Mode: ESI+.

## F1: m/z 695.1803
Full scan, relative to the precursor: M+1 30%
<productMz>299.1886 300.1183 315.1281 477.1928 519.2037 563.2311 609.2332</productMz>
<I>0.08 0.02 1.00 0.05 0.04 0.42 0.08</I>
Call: Formula candidates: C23H41N2O18P2+ 0.12. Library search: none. RT 3129 s. CE 35.

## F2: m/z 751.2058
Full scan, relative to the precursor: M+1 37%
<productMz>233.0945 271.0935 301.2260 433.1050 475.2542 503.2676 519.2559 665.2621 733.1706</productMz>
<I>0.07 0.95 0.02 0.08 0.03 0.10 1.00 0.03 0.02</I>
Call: Formula candidates: C24H46N2NaO19P2+ 0.21. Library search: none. RT 3135 s. CE 35.

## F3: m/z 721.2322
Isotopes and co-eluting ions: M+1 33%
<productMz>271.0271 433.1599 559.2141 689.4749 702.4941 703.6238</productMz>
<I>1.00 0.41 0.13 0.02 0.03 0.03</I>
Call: Formula candidates: C28H42N4O16P+ 0.15. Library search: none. RT 3135 s. CE 35.

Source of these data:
Listed for the study as a whole: Petroselinum crispum, blank sample
Mass spectrometer: LTQ-FT (Thermo Fisher Scientific)
Run details: cultivar: Paramount; organism: Petroselinum crispum; tissue: shoot
Title: LC-MS analysis of parsley
